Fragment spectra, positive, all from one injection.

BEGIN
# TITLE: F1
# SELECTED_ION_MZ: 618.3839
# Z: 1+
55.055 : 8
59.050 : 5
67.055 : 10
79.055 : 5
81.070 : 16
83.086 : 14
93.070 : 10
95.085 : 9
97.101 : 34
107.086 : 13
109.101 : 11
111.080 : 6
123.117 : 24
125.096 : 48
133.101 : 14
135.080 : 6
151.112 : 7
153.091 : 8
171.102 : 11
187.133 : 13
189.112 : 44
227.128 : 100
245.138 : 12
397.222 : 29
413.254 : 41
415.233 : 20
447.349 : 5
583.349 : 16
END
Ion formula probably C31H56NO11+. Retention 5.1 min.
Assigned peaks: 55.055 = C4H7+ | 59.050 = C3H7O+ | 67.055 = C5H7+ | 79.055 = C6H7+ | 81.070 = C6H9+ | 83.086 = C6H11+ | 93.070 = C7H9+ | 95.085 = C7H11+ | 97.101 = C7H13+ | 107.086 = C8H11+ | 109.101 = C8H13+ | 111.080 = C7H11O+ | 123.117 = C9H15+ | 135.080 = C9H11O+ | 151.112 = C10H15O+ | 153.091 = C9H13O2+ | 171.102 = C9H15O3+ | 187.133 = C10H19O3+ | 189.112 = C9H17O4+ | 227.128 = C12H19O4+ | 245.138 = C12H21O5+ | 397.222 = C21H33O7+ | 413.254 = C22H37O7+ | 415.233 = C21H35O8+ | 447.349 = C28H47O4+ | 583.349 = C31H51O10+ loss of H2O + NH3

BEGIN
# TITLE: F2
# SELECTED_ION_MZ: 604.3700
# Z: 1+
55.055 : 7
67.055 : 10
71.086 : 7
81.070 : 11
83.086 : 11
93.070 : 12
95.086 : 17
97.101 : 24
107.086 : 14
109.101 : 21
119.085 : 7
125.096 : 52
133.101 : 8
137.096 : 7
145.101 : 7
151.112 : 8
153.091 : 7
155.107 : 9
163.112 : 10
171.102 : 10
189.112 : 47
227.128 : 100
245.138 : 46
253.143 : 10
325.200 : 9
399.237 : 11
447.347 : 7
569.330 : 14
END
Ion formula probably C30H54NO11+. Retention 5.1 min.
Assigned peaks: 55.055 = C4H7+ | 67.055 = C5H7+ | 71.086 = C5H11+ | 81.070 = C6H9+ | 83.086 = C6H11+ | 93.070 = C7H9+ | 95.086 = C7H11+ | 97.101 = C7H13+ | 107.086 = C8H11+ | 109.101 = C8H13+ | 119.085 = C9H11+ | 137.096 = C9H13O+ | 145.101 = C11H13+ | 151.112 = C10H15O+ | 153.091 = C9H13O2+ | 155.107 = C9H15O2+ | 163.112 = C11H15O+ | 171.102 = C9H15O3+ | 189.112 = C9H17O4+ | 227.128 = C12H19O4+ | 245.138 = C12H21O5+ | 253.143 = C14H21O4+ | 325.200 = C18H29O5+ | 399.237 = C21H35O7+ | 447.347 = C28H47O4+ | 569.330 = C30H49O10+ loss of H2O + NH3

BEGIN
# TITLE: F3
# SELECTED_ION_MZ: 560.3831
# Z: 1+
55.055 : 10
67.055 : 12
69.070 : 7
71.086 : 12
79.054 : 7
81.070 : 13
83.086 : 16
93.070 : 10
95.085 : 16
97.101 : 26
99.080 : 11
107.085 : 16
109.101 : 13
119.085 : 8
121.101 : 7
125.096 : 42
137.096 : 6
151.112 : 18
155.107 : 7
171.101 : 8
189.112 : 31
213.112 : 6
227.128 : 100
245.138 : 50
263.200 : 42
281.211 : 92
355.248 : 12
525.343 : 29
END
Low-mass fragments fit 155.107 C9H15O2+, 151.112 C10H15O+, 119.085 C9H11+, 109.101 C8H13+, 107.085 C8H11+, 97.101 C7H13+, 95.085 C7H11+, 93.070 C7H9+, 83.086 C6H11+, 81.070 C6H9+, 79.054 C6H7+, 71.086 C5H11+, 69.070 C5H9+, 67.055 C5H7+, 55.055 C4H7+. No confident formula. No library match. Retention 5.1 min.

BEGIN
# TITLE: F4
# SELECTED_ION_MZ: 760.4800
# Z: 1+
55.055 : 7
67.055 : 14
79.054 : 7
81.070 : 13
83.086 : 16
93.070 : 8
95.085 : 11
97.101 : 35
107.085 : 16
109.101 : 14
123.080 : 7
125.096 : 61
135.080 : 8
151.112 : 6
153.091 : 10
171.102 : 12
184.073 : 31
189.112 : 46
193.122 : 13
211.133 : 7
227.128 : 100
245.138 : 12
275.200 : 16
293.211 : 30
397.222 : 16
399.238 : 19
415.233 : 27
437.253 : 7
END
Low-mass fragments fit 151.112 C10H15O+, 109.101 C8H13+, 107.085 C8H11+, 97.101 C7H13+, 95.085 C7H11+, 93.070 C7H9+, 83.086 C6H11+, 81.070 C6H9+, 79.054 C6H7+, 67.055 C5H7+, 55.055 C4H7+. No confident formula. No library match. Retention 5.1 min.

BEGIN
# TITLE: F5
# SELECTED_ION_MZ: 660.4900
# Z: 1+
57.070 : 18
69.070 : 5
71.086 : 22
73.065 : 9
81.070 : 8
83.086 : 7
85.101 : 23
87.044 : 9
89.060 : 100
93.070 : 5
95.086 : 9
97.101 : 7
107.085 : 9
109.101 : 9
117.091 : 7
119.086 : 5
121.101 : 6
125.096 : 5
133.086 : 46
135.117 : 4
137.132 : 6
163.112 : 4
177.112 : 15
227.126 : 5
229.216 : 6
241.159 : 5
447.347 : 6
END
[M+NH4]+ of C32H66O12; a weak lead is CCCCCCCCCCOCCOCCOCCOCCOCCOCCOCCOCCOCCOCCOCCO or something close to it. Likely class: Organooxygen compounds. Estimated probability 0.57. Retention 5.2 min.
Structure candidates for C32H66O12 [M+NH4]+, most likely first: 0.57 CCCCCCCCCCOCCOCCOCCOCCOCCOCCOCCOCCOCCOCCOCCO | 0.43 not listed
Assigned peaks: 57.070 = C4H9+ | 69.070 = C5H9+ | 71.086 = C5H11+ | 73.065 = C4H9O+ | 81.070 = C6H9+ | 83.086 = C6H11+ | 85.101 = C6H13+ | 87.044 = C4H7O2+ | 89.060 = C4H9O2+ | 93.070 = C7H9+ | 95.086 = C7H11+ | 97.101 = C7H13+ | 107.085 = C8H11+ | 109.101 = C8H13+ | 117.091 = C6H13O2+ | 119.086 = C9H11+ | 135.117 = C10H15+ | 137.132 = C10H17+ | 163.112 = C11H15O+ | 177.112 = C8H17O4+ | 229.216 = C14H29O2+ | 241.159 = C17H21O+

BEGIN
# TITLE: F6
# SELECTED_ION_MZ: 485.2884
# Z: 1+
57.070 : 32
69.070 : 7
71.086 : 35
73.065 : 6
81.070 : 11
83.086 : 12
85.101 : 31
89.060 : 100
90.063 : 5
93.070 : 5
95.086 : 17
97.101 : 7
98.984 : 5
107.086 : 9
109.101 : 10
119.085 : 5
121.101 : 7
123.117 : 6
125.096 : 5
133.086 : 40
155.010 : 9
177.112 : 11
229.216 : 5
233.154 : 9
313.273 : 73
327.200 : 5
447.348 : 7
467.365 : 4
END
A weak lead: LPG 16:0, C22H45O9P, [M+H]+. This scan alone may not settle the call. Estimated probability 0.59. Retention 5.1 min.
Assigned peaks: 57.070 = C4H9+ | 69.070 = C5H9+ | 71.086 = C5H11+ | 73.065 = C4H9O+ | 81.070 = C6H9+ | 83.086 = C6H11+ | 85.101 = C6H13+ | 89.060 = C4H9O2+ | 93.070 = C7H9+ | 95.086 = C7H11+ | 97.101 = C7H13+ | 98.984 = H4O4P+ | 107.086 = C8H11+ | 109.101 = C8H13+ | 119.085 = C9H11+ | 123.117 = C9H15+ | 155.010 = C3H8O5P+ | 177.112 = C8H17O4+ | 229.216 = C14H29O2+ | 233.154 = C15H21O2+ | 313.273 = C19H37O3+

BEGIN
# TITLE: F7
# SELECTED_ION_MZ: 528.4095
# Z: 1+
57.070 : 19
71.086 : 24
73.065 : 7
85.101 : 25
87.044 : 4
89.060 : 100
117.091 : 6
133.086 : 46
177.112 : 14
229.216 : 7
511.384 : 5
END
Likely CCCCCCCCCCOCCOCCOCCOCCOCCOCCOCCOCCO or a close isomer (C26H54O9, [M+NH4]+). Likely class: Organooxygen compounds. Estimated probability 0.71. Retention 5.2 min.
Structure candidates for C26H54O9 [M+NH4]+, most likely first: 0.71 CCCCCCCCCCOCCOCCOCCOCCOCCOCCOCCOCCO | 0.29 not listed
Assigned peaks: 57.070 = C4H9+ | 71.086 = C5H11+ | 73.065 = C4H9O+ | 85.101 = C6H13+ | 87.044 = C4H7O2+ | 89.060 = C4H9O2+ | 117.091 = C6H13O2+ | 177.112 = C8H17O4+ | 229.216 = C14H29O2+ | 511.384 = C26H55O9+ loss of NH3

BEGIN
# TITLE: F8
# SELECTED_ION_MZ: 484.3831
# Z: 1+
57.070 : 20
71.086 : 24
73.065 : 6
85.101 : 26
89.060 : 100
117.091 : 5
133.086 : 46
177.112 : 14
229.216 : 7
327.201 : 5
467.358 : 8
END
[M+NH4]+ of C24H50O8; a weak lead is CCCCCCCCCCOCCOCCOCCOCCOCCOCCOCCO or something close to it. Estimated probability 0.68. Retention 5.2 min.
Structure candidates for C24H50O8 [M+NH4]+, most likely first: 0.68 CCCCCCCCCCOCCOCCOCCOCCOCCOCCOCCO | 0.32 not listed
Assigned peaks: 57.070 = C4H9+ | 71.086 = C5H11+ | 73.065 = C4H9O+ | 85.101 = C6H13+ | 89.060 = C4H9O2+ | 117.091 = C6H13O2+ | 177.112 = C8H17O4+ | 229.216 = C14H29O2+ | 327.201 = C14H31O8+ | 467.358 = C24H51O8+ loss of NH3

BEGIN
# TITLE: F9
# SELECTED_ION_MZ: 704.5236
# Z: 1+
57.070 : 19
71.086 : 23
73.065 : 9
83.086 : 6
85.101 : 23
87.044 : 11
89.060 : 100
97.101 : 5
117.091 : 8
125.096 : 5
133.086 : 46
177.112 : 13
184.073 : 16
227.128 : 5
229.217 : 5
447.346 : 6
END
Candidate ion formulas, none certain: C38H75NO8P+ (score 0.54, explains 100%). Top candidate: [M+H]+ of C38H74NO8P. Under C38H75NO8P+: fragment formulas: 229.217 C14H29O2+, 227.128 C12H19O4+, 184.073 C5H15NO4P+, 117.091 C6H13O2+, 97.101 C7H13+, 87.044 C4H7O2+, 85.101 C6H13+, 83.086 C6H11+, 73.065 C4H9O+, 71.086 C5H11+, 57.070 C4H9+. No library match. Retention 5.2 min.

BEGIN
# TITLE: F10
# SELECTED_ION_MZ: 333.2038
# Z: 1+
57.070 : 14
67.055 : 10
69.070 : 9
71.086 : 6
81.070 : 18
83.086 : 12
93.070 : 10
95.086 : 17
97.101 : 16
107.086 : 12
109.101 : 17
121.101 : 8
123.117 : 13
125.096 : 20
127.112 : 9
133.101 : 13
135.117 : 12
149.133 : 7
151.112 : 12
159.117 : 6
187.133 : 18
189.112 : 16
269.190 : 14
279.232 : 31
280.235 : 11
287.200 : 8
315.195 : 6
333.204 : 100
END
Low-mass fragments fit 151.112 C10H15O+, 149.133 C11H17+, 135.117 C10H15+, 123.117 C9H15+, 109.101 C8H13+, 107.086 C8H11+, 97.101 C7H13+, 95.086 C7H11+, 93.070 C7H9+, 83.086 C6H11+, 81.070 C6H9+, 71.086 C5H11+, 69.070 C5H9+, 67.055 C5H7+, 57.070 C4H9+. No confident formula. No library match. Retention 5.0 min.

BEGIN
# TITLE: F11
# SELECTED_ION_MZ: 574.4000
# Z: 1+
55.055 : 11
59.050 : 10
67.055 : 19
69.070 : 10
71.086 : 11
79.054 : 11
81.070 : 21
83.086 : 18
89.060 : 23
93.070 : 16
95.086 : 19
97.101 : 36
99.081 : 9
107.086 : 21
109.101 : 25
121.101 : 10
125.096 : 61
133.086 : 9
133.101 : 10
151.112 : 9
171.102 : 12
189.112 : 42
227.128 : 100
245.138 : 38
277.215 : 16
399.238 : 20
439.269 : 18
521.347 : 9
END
Low-mass fragments fit 151.112 C10H15O+, 109.101 C8H13+, 107.086 C8H11+, 99.081 C6H11O+, 97.101 C7H13+, 95.086 C7H11+, 93.070 C7H9+, 89.060 C4H9O2+, 83.086 C6H11+, 81.070 C6H9+, 79.054 C6H7+, 71.086 C5H11+, 69.070 C5H9+, 67.055 C5H7+, 59.050 C3H7O+, 55.055 C4H7+. No confident formula. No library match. Retention 5.1 min.

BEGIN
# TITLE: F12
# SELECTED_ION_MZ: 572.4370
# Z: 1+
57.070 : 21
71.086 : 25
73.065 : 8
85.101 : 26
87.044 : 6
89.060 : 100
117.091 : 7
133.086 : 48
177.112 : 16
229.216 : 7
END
[M+NH4]+ of C28H58O10; a weak lead is CCCCCCCCCCOCCOCCOCCOCCOCCOCCOCCOCCOCCO or something close to it. Likely class: Organooxygen compounds. Estimated probability 0.54. Retention 5.2 min.
Structure candidates for C28H58O10 [M+NH4]+, most likely first: 0.54 CCCCCCCCCCOCCOCCOCCOCCOCCOCCOCCOCCOCCO | 0.04 CC(C)CCCCCCCOCCOCCOCCOCCOCCOCCOCCOCCOCCO | 0.42 not listed
Assigned peaks: 57.070 = C4H9+ | 71.086 = C5H11+ | 73.065 = C4H9O+ | 85.101 = C6H13+ | 87.044 = C4H7O2+ | 89.060 = C4H9O2+ | 117.091 = C6H13O2+ | 177.112 = C8H17O4+ | 229.216 = C14H29O2+

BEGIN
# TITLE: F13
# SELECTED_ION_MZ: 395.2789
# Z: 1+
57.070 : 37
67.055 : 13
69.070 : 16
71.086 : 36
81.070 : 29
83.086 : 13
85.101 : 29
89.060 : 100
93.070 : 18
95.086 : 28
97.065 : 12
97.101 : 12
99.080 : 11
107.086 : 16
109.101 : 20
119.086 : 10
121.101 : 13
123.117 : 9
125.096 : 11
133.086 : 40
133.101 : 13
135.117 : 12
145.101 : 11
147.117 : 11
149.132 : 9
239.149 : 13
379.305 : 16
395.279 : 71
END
Ion formula C23H39O5+; adduct and structure open. This scan alone may not settle the call. Estimated probability 0.96. Retention 5.2 min.
Assigned peaks: 57.070 = C4H9+ | 67.055 = C5H7+ | 69.070 = C5H9+ | 71.086 = C5H11+ | 81.070 = C6H9+ | 83.086 = C6H11+ | 85.101 = C6H13+ | 93.070 = C7H9+ | 95.086 = C7H11+ | 97.065 = C6H9O+ | 97.101 = C7H13+ | 99.080 = C6H11O+ | 107.086 = C8H11+ | 109.101 = C8H13+ | 119.086 = C9H11+ | 123.117 = C9H15+ | 135.117 = C10H15+ | 145.101 = C11H13+ | 147.117 = C11H15+ | 149.132 = C11H17+ | 395.279 = precursor

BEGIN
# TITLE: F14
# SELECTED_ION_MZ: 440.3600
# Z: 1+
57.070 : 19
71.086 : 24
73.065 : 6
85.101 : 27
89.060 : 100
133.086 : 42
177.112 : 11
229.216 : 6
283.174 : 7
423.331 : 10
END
[M+NH4]+ of C22H46O7; a weak lead is CCCCCCCCCCOCCOCCOCCOCCOCCOCCO or something close to it. Likely class: Organooxygen compounds. Estimated probability 0.64. Retention 5.2 min.
Structure candidates for C22H46O7 [M+NH4]+, most likely first: 0.64 CCCCCCCCCCOCCOCCOCCOCCOCCOCCO | 0.06 CC(C)CCCCCCCOCCOCCOCCOCCOCCOCCO | 0.30 not listed
Assigned peaks: 57.070 = C4H9+ | 71.086 = C5H11+ | 73.065 = C4H9O+ | 85.101 = C6H13+ | 89.060 = C4H9O2+ | 177.112 = C8H17O4+ | 229.216 = C14H29O2+ | 283.174 = C12H27O7+ | 423.331 = C22H47O7+ loss of NH3

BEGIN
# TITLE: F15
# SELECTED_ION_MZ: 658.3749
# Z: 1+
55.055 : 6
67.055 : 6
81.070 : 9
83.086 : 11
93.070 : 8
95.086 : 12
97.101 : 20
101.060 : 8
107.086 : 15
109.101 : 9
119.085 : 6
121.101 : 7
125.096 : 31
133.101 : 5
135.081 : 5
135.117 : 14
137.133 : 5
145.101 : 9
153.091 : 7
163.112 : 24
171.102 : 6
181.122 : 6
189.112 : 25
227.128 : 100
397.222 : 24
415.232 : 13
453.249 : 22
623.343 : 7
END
Ion formula probably C33H56NO12+. Another ion of the same compound would help confirm this. Estimated probability 0.60. Retention 5.0 min.
Assigned peaks: 55.055 = C4H7+ | 67.055 = C5H7+ | 81.070 = C6H9+ | 83.086 = C6H11+ | 93.070 = C7H9+ | 95.086 = C7H11+ | 97.101 = C7H13+ | 101.060 = C5H9O2+ | 107.086 = C8H11+ | 109.101 = C8H13+ | 119.085 = C9H11+ | 135.081 = C9H11O+ | 135.117 = C10H15+ | 137.133 = C10H17+ | 145.101 = C11H13+ | 153.091 = C9H13O2+ | 163.112 = C11H15O+ | 171.102 = C9H15O3+ | 181.122 = C11H17O2+ | 189.112 = C9H17O4+ | 227.128 = C12H19O4+ | 397.222 = C21H33O7+ | 415.232 = C21H35O8+ | 453.249 = C24H37O8+ | 623.343 = C33H51O11+ loss of H2O + NH3

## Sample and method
Organism: Homo sapiens
Acquired on: Q Exactive
This injection: material: anal region; method: C18 positive ESI, Q Exactive; clinical group: healthy; extract: ethanol-water (9:1)
Data set: Amerindians UrbanizationGradient
